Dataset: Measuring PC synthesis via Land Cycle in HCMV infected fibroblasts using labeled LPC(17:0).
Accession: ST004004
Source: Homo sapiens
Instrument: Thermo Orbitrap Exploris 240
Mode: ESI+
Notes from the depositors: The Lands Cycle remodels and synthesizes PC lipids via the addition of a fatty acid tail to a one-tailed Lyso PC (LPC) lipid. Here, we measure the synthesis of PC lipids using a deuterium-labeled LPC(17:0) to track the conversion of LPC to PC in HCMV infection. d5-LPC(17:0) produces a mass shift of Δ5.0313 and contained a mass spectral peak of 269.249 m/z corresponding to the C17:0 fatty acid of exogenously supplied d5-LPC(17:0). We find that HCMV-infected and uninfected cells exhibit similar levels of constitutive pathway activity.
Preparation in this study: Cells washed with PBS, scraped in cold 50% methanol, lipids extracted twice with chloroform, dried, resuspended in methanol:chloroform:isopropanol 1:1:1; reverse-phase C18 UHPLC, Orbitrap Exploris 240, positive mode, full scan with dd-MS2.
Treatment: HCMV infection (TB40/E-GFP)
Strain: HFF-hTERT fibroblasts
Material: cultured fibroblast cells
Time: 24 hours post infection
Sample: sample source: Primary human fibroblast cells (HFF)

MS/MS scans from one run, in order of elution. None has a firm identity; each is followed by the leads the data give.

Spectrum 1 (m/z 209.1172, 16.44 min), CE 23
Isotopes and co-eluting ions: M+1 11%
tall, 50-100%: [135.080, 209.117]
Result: Ion C12H17O3+, likely [M+H]+ of C12H16O3; structure open. (p = 0.78).
Peaks:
  135.080: C9H11O+ (loss of C3H6O2)
  209.117: C12H17O3+ (precursor)

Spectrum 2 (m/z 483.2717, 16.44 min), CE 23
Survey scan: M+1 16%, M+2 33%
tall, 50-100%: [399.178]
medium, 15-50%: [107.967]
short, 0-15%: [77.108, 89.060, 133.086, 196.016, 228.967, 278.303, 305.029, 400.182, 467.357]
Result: No annotation.

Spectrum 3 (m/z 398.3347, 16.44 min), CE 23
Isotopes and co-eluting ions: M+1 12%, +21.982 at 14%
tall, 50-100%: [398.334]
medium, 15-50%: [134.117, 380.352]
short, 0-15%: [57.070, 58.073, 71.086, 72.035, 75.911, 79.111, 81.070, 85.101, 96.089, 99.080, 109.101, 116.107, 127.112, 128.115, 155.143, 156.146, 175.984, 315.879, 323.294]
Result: The ion is C24H45O4+. The selected precursor is its M+1 isotope peak.

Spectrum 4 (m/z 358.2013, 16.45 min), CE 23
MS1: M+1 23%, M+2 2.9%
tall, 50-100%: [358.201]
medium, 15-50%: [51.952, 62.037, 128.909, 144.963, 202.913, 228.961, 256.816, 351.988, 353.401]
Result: Tentative composition C21H28NO4+. A better scan would help confirm this.

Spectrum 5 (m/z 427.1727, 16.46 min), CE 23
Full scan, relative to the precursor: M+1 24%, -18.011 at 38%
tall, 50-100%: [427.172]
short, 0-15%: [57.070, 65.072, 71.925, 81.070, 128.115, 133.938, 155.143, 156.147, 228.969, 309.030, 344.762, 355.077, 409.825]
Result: Tentative composition C22H28NaO7+. A better scan would help confirm this.

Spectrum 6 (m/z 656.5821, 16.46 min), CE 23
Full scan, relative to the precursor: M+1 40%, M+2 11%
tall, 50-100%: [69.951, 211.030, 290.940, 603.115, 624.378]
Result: Tentative composition C39H78NO6+. A better scan would help confirm this. Much of the strong signal is not assigned to this ion.

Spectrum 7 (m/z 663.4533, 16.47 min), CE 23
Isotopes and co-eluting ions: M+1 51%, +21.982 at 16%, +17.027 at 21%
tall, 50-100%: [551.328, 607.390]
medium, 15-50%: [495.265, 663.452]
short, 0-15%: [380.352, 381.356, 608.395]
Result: [M+H]+ of C42H63O4P, probably Tris(2,4-di-tert-butylphenyl)phosphate, CC(C)(C)c1ccc(OP(=O)(Oc2ccc(C(C)(C)C)cc2C(C)(C)C)Oc2ccc(C(C)(C)C)cc2C(C)(C)C)c(C(C)(C)C)c1. Likely class: Organic phosphoric acids and derivatives. (p = 0.78).
Peaks:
  495.265: C30H40O4P+ (loss of C12H24)
  551.328: C34H48O4P+ (loss of C8H16)
  607.390: C38H56O4P+ (loss of C4H8)
  663.452: C42H64O4P+ (precursor)
Chance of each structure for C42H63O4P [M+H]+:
  Tris(2,4-di-tert-butylphenyl)phosphate, CC(C)(C)c1ccc(OP(=O)(Oc2ccc(C(C)(C)C)cc2C(C)(C)C)Oc2ccc(C(C)(C)C)cc2C(C)(C)C)c(C(C)(C)C)c1 0.78
  other 0.22

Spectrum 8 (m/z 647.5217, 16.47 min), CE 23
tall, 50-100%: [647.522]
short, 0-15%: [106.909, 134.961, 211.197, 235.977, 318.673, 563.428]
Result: Tentative composition C38H72NaO6+. This ion alone may not settle the call. The spectrum may be mixed.

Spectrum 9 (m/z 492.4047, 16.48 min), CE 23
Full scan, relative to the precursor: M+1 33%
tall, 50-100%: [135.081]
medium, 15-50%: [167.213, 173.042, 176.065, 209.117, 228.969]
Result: Tentative composition C30H54NO4+. A better scan would help confirm this. (p = 0.84).
Peaks:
  135.081: C9H11O+
  209.117: C12H17O3+

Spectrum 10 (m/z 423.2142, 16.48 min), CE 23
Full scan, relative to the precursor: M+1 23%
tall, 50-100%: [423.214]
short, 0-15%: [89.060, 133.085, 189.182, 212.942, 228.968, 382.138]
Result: Tentative composition C24H32NaO5+. This ion alone may not settle the call.

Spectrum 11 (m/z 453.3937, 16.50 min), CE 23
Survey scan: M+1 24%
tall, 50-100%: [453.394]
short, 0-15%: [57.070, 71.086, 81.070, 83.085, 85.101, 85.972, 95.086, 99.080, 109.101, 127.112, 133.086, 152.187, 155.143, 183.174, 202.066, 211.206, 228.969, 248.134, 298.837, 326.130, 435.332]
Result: Tentative composition C28H53O4+.
Peaks:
  57.070: C4H9+
  71.086: C5H11+
  81.070: C6H9+
  83.085: C6H11+
  85.101: C6H13+
  95.086: C7H11+
  99.080: C6H11O+
  109.101: C8H13+
  127.112: C8H15O+
  155.143: C10H19O+
  183.174: C12H23O+
  211.206: C14H27O+
  453.394: C28H53O4+ (precursor)

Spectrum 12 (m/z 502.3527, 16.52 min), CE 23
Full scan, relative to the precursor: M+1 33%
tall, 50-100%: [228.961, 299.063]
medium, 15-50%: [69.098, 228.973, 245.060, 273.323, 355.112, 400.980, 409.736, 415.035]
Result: Reads as siloxane background ion. A better scan would help confirm this. (p = 0.93)

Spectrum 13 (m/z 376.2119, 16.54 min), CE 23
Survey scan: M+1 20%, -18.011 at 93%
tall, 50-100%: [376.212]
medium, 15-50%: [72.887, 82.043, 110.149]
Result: Tentative composition C21H30NO5+. A better scan would help confirm this. Much of the strong signal is not assigned to this ion.

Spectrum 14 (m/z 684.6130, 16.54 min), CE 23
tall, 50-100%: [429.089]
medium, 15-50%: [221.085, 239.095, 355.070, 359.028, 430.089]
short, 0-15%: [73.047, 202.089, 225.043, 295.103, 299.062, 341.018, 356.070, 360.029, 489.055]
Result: Reads as siloxane background ion. (p = 0.95) The spectrum may be mixed.

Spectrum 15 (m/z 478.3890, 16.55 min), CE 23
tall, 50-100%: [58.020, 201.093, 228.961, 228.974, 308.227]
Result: Tentative composition C29H52NO4+. Much of the strong signal is not assigned to this ion. The spectrum may be mixed.
